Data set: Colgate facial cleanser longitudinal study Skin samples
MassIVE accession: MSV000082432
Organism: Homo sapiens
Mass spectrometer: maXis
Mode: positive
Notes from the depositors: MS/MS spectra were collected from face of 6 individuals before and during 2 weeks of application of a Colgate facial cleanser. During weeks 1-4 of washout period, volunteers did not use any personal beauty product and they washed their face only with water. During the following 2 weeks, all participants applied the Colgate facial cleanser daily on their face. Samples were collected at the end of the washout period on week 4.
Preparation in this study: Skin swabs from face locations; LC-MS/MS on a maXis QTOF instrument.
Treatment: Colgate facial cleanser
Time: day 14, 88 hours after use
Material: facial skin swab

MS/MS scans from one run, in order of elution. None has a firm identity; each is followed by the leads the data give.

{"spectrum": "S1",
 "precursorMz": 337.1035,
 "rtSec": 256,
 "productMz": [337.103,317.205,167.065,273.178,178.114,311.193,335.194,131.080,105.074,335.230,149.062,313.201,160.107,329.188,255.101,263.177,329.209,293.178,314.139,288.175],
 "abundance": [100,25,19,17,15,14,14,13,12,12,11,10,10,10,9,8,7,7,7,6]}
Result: Tentative composition C18H18NaO5+. This ion alone may not settle the call. Much of the strong signal is not assigned to this ion.

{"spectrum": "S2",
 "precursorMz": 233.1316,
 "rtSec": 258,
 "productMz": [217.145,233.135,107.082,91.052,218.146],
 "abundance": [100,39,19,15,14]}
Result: Tentative composition C18H17+. This scan alone may not settle the call. Much of the strong signal is not assigned to this ion.

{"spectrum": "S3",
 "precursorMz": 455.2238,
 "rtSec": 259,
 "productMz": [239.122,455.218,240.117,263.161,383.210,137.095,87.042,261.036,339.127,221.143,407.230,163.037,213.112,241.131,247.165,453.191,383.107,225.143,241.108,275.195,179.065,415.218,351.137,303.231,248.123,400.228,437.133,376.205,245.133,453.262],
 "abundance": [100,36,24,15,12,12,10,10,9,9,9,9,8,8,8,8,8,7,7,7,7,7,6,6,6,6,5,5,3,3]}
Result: Tentative composition C21H36NaO9+. This ion alone may not settle the call.

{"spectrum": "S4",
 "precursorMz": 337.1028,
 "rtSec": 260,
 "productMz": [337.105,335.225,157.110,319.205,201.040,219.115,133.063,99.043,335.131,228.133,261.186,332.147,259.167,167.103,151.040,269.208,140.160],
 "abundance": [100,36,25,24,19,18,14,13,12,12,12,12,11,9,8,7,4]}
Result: Tentative composition C18H18NaO5+. This ion alone may not settle the call.

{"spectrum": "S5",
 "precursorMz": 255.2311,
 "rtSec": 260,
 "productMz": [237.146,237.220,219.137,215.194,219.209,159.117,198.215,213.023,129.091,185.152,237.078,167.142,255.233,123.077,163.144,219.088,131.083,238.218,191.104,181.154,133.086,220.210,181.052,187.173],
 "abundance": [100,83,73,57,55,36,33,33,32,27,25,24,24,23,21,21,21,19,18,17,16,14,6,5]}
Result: Likely formula C16H30O2 ([M+H]+, ion C16H31O2+). Much of the strong signal is not assigned to this ion.

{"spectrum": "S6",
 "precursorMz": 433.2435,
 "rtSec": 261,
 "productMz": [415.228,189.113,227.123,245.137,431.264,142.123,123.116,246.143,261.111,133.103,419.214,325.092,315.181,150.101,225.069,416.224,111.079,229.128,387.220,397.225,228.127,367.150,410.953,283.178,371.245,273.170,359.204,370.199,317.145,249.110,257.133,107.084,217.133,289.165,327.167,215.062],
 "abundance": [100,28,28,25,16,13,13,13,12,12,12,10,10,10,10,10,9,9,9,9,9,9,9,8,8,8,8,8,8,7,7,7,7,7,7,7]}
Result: Tentative composition C21H37O9+. This scan alone may not settle the call.

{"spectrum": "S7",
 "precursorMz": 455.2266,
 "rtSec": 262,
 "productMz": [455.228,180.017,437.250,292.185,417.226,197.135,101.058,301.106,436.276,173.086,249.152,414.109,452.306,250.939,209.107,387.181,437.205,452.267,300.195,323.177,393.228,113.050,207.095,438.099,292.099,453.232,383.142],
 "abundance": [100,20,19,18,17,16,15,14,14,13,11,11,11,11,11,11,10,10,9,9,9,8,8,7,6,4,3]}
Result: Tentative composition C21H36NaO9+. This ion alone may not settle the call.

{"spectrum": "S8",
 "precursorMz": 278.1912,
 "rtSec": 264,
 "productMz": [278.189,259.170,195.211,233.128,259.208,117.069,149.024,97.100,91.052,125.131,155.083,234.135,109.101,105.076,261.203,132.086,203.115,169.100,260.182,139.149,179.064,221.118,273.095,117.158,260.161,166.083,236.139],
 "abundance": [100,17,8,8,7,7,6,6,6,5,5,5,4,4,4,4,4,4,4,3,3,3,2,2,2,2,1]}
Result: The ion is C20H24N+. This scan alone may not settle the call.

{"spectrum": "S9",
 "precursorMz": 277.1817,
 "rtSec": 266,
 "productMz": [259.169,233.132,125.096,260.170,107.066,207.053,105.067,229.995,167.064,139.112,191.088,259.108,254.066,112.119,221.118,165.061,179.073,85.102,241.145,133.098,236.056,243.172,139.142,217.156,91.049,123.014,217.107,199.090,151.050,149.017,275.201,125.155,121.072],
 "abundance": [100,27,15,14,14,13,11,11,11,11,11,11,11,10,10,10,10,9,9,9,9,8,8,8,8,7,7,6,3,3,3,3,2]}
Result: Tentative composition C14H29O3S+. This scan alone may not settle the call. Much of the strong signal is not assigned to this ion.

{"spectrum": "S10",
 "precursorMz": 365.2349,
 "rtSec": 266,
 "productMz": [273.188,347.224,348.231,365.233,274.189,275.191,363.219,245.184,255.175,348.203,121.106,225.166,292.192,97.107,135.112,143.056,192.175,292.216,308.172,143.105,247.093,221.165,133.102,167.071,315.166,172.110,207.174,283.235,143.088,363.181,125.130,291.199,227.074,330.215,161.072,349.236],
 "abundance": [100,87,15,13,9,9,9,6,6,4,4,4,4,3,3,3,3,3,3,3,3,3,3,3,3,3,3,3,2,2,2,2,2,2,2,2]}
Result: Tentative composition C21H33O5+. This scan alone may not settle the call. Estimated probability 0.78.
Fragment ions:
  255.175 C18H23O+
  347.224 C21H31O4+ (loss of H2O)
  365.233 precursor

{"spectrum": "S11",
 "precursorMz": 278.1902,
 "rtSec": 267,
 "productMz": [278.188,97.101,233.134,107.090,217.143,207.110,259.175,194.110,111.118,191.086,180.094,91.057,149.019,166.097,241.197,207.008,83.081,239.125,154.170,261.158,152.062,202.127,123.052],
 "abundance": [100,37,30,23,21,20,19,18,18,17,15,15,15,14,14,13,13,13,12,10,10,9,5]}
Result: Tentative composition C20H24N+.

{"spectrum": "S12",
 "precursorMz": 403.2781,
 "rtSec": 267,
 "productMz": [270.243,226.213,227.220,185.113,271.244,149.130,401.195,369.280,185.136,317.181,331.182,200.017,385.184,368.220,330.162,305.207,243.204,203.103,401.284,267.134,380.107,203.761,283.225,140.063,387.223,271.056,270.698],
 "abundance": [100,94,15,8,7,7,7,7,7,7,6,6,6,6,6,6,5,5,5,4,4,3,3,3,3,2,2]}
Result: Tentative composition C20H39N2O6+. This scan alone may not settle the call.

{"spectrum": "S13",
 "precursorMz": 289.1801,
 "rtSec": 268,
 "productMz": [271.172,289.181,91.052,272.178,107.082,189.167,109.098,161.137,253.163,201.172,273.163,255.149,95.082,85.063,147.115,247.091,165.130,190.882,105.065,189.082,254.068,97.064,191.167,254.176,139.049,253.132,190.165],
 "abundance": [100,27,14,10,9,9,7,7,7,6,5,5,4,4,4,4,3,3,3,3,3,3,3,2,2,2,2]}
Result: Likely formula C15H28O3S ([M+H]+, ion C15H29O3S+). This scan alone may not settle the call. Estimated probability 0.71.
Fragment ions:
  189.167 C11H25S+
  253.163 C15H25OS+ (loss of 2 H2O)
  271.172 C15H27O2S+ (loss of H2O)
  289.181 precursor

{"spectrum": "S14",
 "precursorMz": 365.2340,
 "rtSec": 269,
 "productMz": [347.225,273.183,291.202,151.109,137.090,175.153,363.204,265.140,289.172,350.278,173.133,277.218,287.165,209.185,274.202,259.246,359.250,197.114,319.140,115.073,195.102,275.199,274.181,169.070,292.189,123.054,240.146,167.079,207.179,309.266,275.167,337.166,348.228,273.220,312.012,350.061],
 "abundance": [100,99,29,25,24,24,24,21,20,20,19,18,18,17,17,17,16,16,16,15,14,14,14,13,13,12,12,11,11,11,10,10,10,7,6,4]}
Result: Tentative composition C21H33O5+. This scan alone may not settle the call. Much of the strong signal is not assigned to this ion.

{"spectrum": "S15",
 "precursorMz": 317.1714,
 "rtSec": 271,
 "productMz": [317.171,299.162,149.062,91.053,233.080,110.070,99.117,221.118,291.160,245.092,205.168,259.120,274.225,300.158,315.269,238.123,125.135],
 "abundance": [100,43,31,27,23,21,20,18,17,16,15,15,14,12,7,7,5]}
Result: Mass differences fit H2O to 299.162. By mass alone: 99.117 C7H15+.
